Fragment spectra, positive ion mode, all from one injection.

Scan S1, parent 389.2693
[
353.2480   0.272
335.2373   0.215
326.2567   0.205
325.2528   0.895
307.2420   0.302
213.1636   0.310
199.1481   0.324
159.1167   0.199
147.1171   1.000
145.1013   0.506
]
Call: Tentatively 3,12-Diketocholanic acid, CC(CCC(=O)O)C1CCC2C3CCC4CC(=O)CCC4(C)C3CC(=O)C12C (C24H36O4, [M+H]+). Confidence 0.69. tR 365 s.
Fragment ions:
  145.1013: C11H13+
  147.1171: C11H15+
  159.1167: C12H15+
  199.1481: C15H19+ (loss of C9H18O4)
  213.1636: C16H21+ (loss of C8H16O4)
  307.2420: C23H31+ (loss of CH6O4)
  325.2528: C23H33O+ (loss of CH2O2 + H2O)
  335.2373: C24H31O+ (loss of 3 H2O)
  353.2480: C24H33O2+ (loss of 2 H2O)
Ranked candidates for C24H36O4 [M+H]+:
  3,12-Diketocholanic acid, CC(CCC(=O)O)C1CCC2C3CCC4CC(=O)CCC4(C)C3CC(=O)C12C: 0.69
  7,12-Dioxo-5beta-cholan-24-oic acid, CC(CCC(=O)O)C1CCC2C3C(=O)CC4CCCCC4(C)C3CC(=O)C12C: 0.03
  none of these: 0.28

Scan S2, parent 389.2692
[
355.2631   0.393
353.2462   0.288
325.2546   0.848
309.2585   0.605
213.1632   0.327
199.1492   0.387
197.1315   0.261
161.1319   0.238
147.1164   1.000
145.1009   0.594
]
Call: Tentatively 3,12-Diketocholanic acid, CC(CCC(=O)O)C1CCC2C3CCC4CC(=O)CCC4(C)C3CC(=O)C12C (C24H36O4, [M+H]+). Likely class: Steroids and steroid derivatives. Confidence 0.67. tR 367 s.
Fragment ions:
  145.1009: C11H13+
  147.1164: C11H15+
  161.1319: C12H17+
  197.1315: C15H17+ (loss of C9H20O4)
  213.1632: C16H21+ (loss of C8H16O4)
  309.2585: C23H33+ (loss of CH4O4)
  353.2462: C24H33O2+ (loss of 2 H2O)
Ranked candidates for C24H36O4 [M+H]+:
  3,12-Diketocholanic acid, CC(CCC(=O)O)C1CCC2C3CCC4CC(=O)CCC4(C)C3CC(=O)C12C: 0.67
  7,12-Dioxo-5beta-cholan-24-oic acid, CC(CCC(=O)O)C1CCC2C3C(=O)CC4CCCCC4(C)C3CC(=O)C12C: 0.03
  none of these: 0.30

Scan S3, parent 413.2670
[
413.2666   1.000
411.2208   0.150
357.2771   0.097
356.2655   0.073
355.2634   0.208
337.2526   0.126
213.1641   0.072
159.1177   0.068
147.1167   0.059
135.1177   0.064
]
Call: Ion C24H38NaO4+, likely [M+Na]+ of C24H38O4; structure open. Likely class: Steroids and steroid derivatives. Confidence 0.95. tR 381 s.
Fragment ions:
  135.1177: C10H15+
  147.1167: C11H15+
  213.1641: C16H21+
  337.2526: C24H33O+ (loss of H5NaO3)
  355.2634: C24H35O2+ (loss of H3NaO2)
  413.2666: C24H38NaO4+ (precursor)
Ranked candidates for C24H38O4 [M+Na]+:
  Apocholic acid, CC(CCC(=O)O)C1CCC2=C3CCC4CC(O)CCC4(C)C3CC(O)C21C: 0.30
  3a,7k-chenodeoxy-cholic-acid, CC(CCC(=O)O)C1CCC2C3C(=O)CC4CC(O)CCC4(C)C3CCC12C: 0.17
  7alpha,12alpha-Dihydroxy-5beta-chol-3-en-24-oic Acid, CC(CCC(=O)O)C1CCC2C3C(O)CC4C=CCCC4(C)C3CC(O)C12C: 0.03
  none of these: 0.50

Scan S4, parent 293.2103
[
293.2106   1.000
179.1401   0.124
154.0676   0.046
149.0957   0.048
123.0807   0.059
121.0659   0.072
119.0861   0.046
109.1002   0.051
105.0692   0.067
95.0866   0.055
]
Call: Tentative composition C18H29O3+. This scan alone may not settle the call. tR 384 s.

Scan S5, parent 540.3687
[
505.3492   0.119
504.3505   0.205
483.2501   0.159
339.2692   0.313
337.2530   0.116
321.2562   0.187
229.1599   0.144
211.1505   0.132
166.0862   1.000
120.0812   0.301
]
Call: Tentatively Phe-DCA, CC(CCC(=O)NC(Cc1ccccc1)C(=O)O)C1CCC2C3CCC4CC(O)CCC4(C)C3CC(O)C12C (C33H49NO5, [M+H]+). Likely class: Steroids and steroid derivatives. Confidence 0.69. tR 396 s.
Fragment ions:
  120.0812: C8H10N+
  166.0862: C9H12NO2+
  321.2562: C24H33+
  337.2530: C24H33O+
  339.2692: C24H35O+
Ranked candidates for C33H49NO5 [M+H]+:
  Phe-DCA, CC(CCC(=O)NC(Cc1ccccc1)C(=O)O)C1CCC2C3CCC4CC(O)CCC4(C)C3CC(O)C12C: 0.69
  Phenylalanine conjugated chenodeoxycholic acid, CC(CCC(=O)NC(Cc1ccccc1)C(=O)O)C1CCC2C3C(O)CC4CC(O)CCC4(C)C3CCC12C: 0.04
  none of these: 0.27

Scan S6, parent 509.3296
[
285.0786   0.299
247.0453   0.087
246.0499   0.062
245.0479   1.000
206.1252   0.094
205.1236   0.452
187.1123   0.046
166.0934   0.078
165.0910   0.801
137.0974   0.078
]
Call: Ion C29H49O5S+, likely [M+H]+ of C29H48O5S; structure open. Confidence 0.88. tR 414 s.
Fragment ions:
  165.0910: C10H13O2+
  187.1123: C13H15O+
  245.0479: C10H13O5S+
  285.0786: C13H17O5S+
Ranked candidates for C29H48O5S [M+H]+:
  Cc1c(C)c2c(c(C)c1OS(=O)(=O)O)CCC(C)(C=CCC(C)CCCC(C)CCCC(C)C)O2 (in silico): 0.10
  none of these: 0.90

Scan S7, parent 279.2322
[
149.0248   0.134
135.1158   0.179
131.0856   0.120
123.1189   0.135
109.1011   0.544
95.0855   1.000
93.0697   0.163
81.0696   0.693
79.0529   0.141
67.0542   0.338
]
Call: Probably FA 18:3, C18H30O2, as [M+H]+. Confidence 0.80. tR 476 s.
Fragment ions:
  67.0542: C5H7+
  81.0696: C6H9+ (loss of C12H22O2)
  93.0697: C7H9+ (loss of C11H22O2)
  95.0855: C7H11+ (loss of C11H20O2)
  109.1011: C8H13+ (loss of C10H18O2)
  131.0856: C10H11+ (loss of C8H20O2)
  135.1158: C10H15+ (loss of C8H16O2)

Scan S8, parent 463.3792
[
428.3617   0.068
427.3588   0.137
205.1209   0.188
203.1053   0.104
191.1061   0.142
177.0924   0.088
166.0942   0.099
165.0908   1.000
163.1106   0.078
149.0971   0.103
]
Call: Tentative composition C29H51O4+. Another ion of the same compound would help confirm this. Confidence 0.85. tR 511 s.
Fragment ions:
  163.1106: C11H15O+
  165.0908: C10H13O2+
  191.1061: C12H15O2+

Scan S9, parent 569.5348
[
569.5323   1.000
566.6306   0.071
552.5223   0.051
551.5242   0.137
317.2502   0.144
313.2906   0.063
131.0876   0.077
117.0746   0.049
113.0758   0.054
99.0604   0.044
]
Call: Reads as inorganic or metal-containing ion. This scan alone may not settle the call. Confidence 0.74. tR 517 s.

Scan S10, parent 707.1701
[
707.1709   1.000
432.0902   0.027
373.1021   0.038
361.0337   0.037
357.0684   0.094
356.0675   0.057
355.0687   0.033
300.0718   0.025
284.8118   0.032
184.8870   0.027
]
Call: Reads as siloxane background ion. This scan alone may not settle the call. Confidence 0.93. tR 579 s.

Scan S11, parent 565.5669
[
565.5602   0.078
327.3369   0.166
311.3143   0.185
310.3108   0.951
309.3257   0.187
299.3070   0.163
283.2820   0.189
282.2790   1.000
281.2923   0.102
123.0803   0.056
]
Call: Tentative composition C36H73N2O2+. This spectrum alone may not be enough to confirm it. Confidence 0.83. tR 607 s.
Fragment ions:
  123.0803: C8H11O+
  282.2790: C18H36NO+
  309.3257: C20H41N2+
  310.3108: C20H40NO+
  327.3369: C20H43N2O+
  565.5602: C36H73N2O2+ (precursor)
Ranked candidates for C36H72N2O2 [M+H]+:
  N-[2-(hexadecanoylamino)ethyl]octadecanamide, CCCCCCCCCCCCCCCCCC(=O)NCCNC(=O)CCCCCCCCCCCCCCC: 0.11
  CCCCCCCCCCCCCCCC(=O)NCCN(CC)C(=O)CCCCCCCCCCCCCCC (in silico): 0.05
  none of these: 0.84

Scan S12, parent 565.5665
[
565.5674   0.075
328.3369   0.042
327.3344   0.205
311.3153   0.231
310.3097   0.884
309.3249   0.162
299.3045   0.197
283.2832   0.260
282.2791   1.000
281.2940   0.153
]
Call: Likely N-[2-(hexadecanoylamino)ethyl]octadecanamide, CCCCCCCCCCCCCCCCCC(=O)NCCNC(=O)CCCCCCCCCCCCCCC or a close isomer (C36H72N2O2, [M+H]+). Likely class: Fatty Acyls. Confidence 0.73. tR 609 s.
Fragment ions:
  281.2940: C18H37N2+
  282.2791: C18H36NO+
  299.3045: C18H39N2O+
  310.3097: C20H40NO+
  565.5674: C36H73N2O2+ (precursor)
Ranked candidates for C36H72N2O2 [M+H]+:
  N-[2-(hexadecanoylamino)ethyl]octadecanamide, CCCCCCCCCCCCCCCCCC(=O)NCCNC(=O)CCCCCCCCCCCCCCC: 0.73
  none of these: 0.27

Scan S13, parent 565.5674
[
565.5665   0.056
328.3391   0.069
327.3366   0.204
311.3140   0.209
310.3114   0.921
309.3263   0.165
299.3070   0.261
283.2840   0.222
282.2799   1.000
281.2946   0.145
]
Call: Likely N-[2-(hexadecanoylamino)ethyl]octadecanamide, CCCCCCCCCCCCCCCCCC(=O)NCCNC(=O)CCCCCCCCCCCCCCC or a close isomer (C36H72N2O2, [M+H]+). Likely class: Fatty Acyls. Confidence 0.73. tR 610 s.
Fragment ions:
  281.2946: C18H37N2+
  282.2799: C18H36NO+
  309.3263: C20H41N2+
  310.3114: C20H40NO+
  327.3366: C20H43N2O+
  565.5665: C36H73N2O2+ (precursor)
Ranked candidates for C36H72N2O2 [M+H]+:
  N-[2-(hexadecanoylamino)ethyl]octadecanamide, CCCCCCCCCCCCCCCCCC(=O)NCCNC(=O)CCCCCCCCCCCCCCC: 0.73
  none of these: 0.27

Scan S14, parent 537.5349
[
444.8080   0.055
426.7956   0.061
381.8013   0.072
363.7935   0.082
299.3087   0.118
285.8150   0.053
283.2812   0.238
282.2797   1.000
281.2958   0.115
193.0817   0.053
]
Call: [M+H]+ of C34H68N2O2; a weak lead is N-[2-(hexadecanoylamino)ethyl]hexadecanamide, CCCCCCCCCCCCCCCC(=O)NCCNC(=O)CCCCCCCCCCCCCCC or something close to it. Likely class: Fatty Acyls. Confidence 0.64. tR 612 s.
Fragment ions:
  281.2958: C18H37N2+
  282.2797: C18H36NO+
Ranked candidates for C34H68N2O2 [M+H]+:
  N-[2-(hexadecanoylamino)ethyl]hexadecanamide, CCCCCCCCCCCCCCCC(=O)NCCNC(=O)CCCCCCCCCCCCCCC: 0.64
  none of these: 0.36

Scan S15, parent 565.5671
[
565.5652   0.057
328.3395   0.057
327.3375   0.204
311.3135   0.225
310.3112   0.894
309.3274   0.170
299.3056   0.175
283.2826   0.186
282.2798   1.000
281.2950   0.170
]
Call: Likely N-[2-(hexadecanoylamino)ethyl]octadecanamide, CCCCCCCCCCCCCCCCCC(=O)NCCNC(=O)CCCCCCCCCCCCCCC or a close isomer (C36H72N2O2, [M+H]+). Likely class: Fatty Acyls. Confidence 0.73. tR 615 s.
Fragment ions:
  281.2950: C18H37N2+
  282.2798: C18H36NO+
  299.3056: C18H39N2O+
  309.3274: C20H41N2+
  310.3112: C20H40NO+
  327.3375: C20H43N2O+
  565.5652: C36H73N2O2+ (precursor)
Ranked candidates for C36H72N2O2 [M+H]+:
  N-[2-(hexadecanoylamino)ethyl]octadecanamide, CCCCCCCCCCCCCCCCCC(=O)NCCNC(=O)CCCCCCCCCCCCCCC: 0.73
  none of these: 0.27

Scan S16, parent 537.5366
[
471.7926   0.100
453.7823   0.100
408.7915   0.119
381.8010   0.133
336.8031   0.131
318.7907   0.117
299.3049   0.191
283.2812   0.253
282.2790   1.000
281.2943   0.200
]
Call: Tentative composition C34H69N2O2+. This scan alone may not settle the call. Confidence 0.71. tR 616 s.
Fragment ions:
  281.2943: C18H37N2+
  282.2790: C18H36NO+
  299.3049: C18H39N2O+
Ranked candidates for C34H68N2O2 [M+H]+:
  N-[2-(hexadecanoylamino)ethyl]hexadecanamide, CCCCCCCCCCCCCCCC(=O)NCCNC(=O)CCCCCCCCCCCCCCC: 0.22
  none of these: 0.78

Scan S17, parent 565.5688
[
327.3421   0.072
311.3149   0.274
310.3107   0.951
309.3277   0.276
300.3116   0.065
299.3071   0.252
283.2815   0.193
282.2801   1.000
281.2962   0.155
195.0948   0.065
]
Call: [M+H]+ of C36H72N2O2; a weak lead is N-[2-(hexadecanoylamino)ethyl]octadecanamide, CCCCCCCCCCCCCCCCCC(=O)NCCNC(=O)CCCCCCCCCCCCCCC or something close to it. This scan alone may not settle the call. Confidence 0.61. tR 645 s.
Fragment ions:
  282.2801: C18H36NO+
  310.3107: C20H40NO+
Ranked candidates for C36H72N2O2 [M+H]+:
  N-[2-(hexadecanoylamino)ethyl]octadecanamide, CCCCCCCCCCCCCCCCCC(=O)NCCNC(=O)CCCCCCCCCCCCCCC: 0.61
  none of these: 0.39

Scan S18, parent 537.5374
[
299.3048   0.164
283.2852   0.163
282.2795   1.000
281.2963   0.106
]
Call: Tentative composition C34H69N2O2+. This scan alone may not settle the call. Confidence 0.83. tR 697 s.
Fragment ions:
  282.2795: C18H36NO+
  299.3048: C18H39N2O+
Ranked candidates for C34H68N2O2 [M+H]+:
  N-[2-(hexadecanoylamino)ethyl]hexadecanamide, CCCCCCCCCCCCCCCC(=O)NCCNC(=O)CCCCCCCCCCCCCCC: 0.28
  2-hexyl-N-[2-(2-hexyldecanoylamino)ethyl]decanamide, CCCCCCCCC(CCCCCC)C(=O)NCCNC(=O)C(CCCCCC)CCCCCCCC: 0.05
  none of these: 0.67

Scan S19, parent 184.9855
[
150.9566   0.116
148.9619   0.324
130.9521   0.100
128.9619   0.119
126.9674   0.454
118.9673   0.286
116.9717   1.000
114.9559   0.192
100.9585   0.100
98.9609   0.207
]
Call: Reads as inorganic or metal-containing ion. Confidence 0.80. tR 735 s.

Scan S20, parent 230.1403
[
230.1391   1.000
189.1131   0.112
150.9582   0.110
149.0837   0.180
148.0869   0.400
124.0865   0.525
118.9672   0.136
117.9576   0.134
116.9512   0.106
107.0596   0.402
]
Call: Tentative composition C12H16N5+. This scan alone may not settle the call. Confidence 0.81. tR 737 s.
Fragment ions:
  107.0596: C6H7N2+ (loss of C6H9N3)
  124.0865: C6H10N3+ (loss of C6H6N2)
  148.0869: C8H10N3+ (loss of C4H6N2)
  189.1131: C10H13N4+ (loss of C2H3N)
  230.1391: C12H16N5+ (precursor)

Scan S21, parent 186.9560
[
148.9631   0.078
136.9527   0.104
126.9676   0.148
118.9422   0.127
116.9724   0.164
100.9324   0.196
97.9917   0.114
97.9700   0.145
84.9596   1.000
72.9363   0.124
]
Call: Reads as inorganic or metal-containing ion. Confidence 0.80. tR 748 s.

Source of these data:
Species: Acinonyx jubatus
Acquired on: maXis
Material: feces
Health: healthy
Method: C18 positive ESI maXis
Time: Pre-transition
Treatment: diet change to new meat diet
Study: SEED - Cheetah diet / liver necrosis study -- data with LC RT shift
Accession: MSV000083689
